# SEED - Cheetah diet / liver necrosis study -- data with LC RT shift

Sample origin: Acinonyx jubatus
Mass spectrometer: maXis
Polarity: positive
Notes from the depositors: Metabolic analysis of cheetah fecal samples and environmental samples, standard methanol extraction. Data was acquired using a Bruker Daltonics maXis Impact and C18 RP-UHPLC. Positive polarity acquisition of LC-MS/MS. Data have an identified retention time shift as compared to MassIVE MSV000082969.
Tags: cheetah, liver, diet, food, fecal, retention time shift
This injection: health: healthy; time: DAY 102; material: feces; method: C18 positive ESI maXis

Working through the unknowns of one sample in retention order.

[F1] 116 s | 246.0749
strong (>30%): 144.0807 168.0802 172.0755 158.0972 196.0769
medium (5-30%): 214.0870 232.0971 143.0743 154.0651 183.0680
Low-mass fragments fit 144.0807 C10H10N+.

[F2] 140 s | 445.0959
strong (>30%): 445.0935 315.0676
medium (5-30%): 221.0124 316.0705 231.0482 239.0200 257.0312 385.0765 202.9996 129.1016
Unknown.

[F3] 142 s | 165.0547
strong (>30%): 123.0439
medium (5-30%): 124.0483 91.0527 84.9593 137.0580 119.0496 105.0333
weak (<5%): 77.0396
Best ion formula, uncertain: C9H9O3+. The call may need more than this one scan. Estimated probability 0.76.
Peaks: 105.0333: C7H5O+ (C2H4O2 lost); 119.0496: C8H7O+ (CH2O2 lost); 123.0439: C7H7O2+ (C2H2O lost)

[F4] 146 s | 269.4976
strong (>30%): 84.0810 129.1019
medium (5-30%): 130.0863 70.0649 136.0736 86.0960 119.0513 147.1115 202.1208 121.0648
No confident match or formula.

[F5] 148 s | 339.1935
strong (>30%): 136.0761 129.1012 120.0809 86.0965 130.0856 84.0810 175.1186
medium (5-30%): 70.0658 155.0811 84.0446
Best ion formula, uncertain: C17H27N2O5+. Estimated probability 0.63.
Peaks: 70.0658: C4H8N+; 84.0446: C4H6NO+; 84.0810: C5H10N+; 86.0965: C5H12N+; 120.0809: C8H10N+; 129.1012: C6H13N2O+; 130.0856: C6H12NO2+; 136.0761: C8H10NO+; 155.0811: C7H11N2O2+ (C10H16O3 lost)

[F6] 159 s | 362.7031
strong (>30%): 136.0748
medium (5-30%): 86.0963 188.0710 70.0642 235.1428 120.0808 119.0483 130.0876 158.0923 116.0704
Low-mass fragments fit 158.0923 C6H12N3O2+, 120.0808 C8H10N+, 116.0704 C5H10NO2+, 86.0963 C5H12N+. Often a marker: 120.0808 (phenylalanine immonium), 86.0963 (leucine or isoleucine immonium); isomers are possible.

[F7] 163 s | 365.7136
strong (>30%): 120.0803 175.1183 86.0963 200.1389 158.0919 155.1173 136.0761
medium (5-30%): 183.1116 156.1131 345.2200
Low-mass fragments fit 158.0919 C6H12N3O2+, 156.1131 C7H14N3O+, 155.1173 C8H15N2O+, 136.0761 C8H10NO+, 120.0803 C8H10N+, 86.0963 C5H12N+. Often a marker: 136.0761 (tyrosine immonium), 120.0803 (phenylalanine immonium), 86.0963 (leucine or isoleucine immonium); isomers are possible.

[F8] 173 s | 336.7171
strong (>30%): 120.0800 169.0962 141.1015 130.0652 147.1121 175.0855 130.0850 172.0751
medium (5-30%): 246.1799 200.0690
Low-mass fragments fit 130.0652 C9H8N+, 120.0800 C8H10N+. Often a marker: 130.0652 (indole methylene), 120.0800 (phenylalanine immonium); isomers are possible.

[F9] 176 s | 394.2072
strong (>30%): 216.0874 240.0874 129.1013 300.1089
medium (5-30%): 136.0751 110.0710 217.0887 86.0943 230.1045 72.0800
Low-mass fragments fit 110.0710 C5H8N3+. Often a marker: 110.0710 (histidine immonium); isomers are possible.

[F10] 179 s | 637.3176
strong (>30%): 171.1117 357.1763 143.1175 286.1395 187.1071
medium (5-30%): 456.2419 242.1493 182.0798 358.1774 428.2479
Low-mass fragments fit 143.1175 C7H15N2O+.

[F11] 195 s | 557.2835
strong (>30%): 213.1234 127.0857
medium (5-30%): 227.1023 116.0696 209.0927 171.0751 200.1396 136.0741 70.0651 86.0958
Low-mass fragments fit 86.0958 C5H12N+, 70.0651 C4H8N+.

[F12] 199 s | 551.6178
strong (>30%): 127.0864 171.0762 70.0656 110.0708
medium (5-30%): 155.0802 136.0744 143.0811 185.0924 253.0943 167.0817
Low-mass fragments fit 171.0762 C7H11N2O3+, 167.0817 C8H11N2O2+, 143.0811 C6H11N2O2+, 127.0864 C6H11N2O+, 110.0708 C5H8N3+, 70.0656 C4H8N+. Often a marker: 110.0708 (histidine immonium), 70.0656 (proline immonium); isomers are possible.

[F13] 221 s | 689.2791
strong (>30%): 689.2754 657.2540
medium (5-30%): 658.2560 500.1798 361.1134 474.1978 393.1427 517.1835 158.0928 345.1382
Likely formula C34H42N4O10 ([M+Na]+, ion C34H42N4NaO10+). This ion alone may not settle the call. Estimated probability 0.88.
Peaks: 474.1978: C25H29N3NaO5+; 657.2540: C33H38N4NaO9+ (CH4O lost); 689.2754: C34H42N4NaO10+ (precursor)

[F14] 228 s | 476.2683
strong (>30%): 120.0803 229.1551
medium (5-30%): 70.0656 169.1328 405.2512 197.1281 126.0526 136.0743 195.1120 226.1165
Low-mass fragments fit 120.0803 C8H10N+, 70.0656 C4H8N+. Often a marker: 120.0803 (phenylalanine immonium), 70.0656 (proline immonium); isomers are possible.

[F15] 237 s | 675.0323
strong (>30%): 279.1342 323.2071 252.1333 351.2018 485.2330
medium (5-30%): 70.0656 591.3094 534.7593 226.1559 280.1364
Low-mass fragments fit 70.0656 C4H8N+. Often a marker: 70.0656 (proline immonium); isomers are possible.

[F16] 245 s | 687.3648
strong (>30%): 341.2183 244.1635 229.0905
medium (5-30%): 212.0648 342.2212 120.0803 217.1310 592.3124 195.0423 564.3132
Low-mass fragments fit 120.0803 C8H10N+.
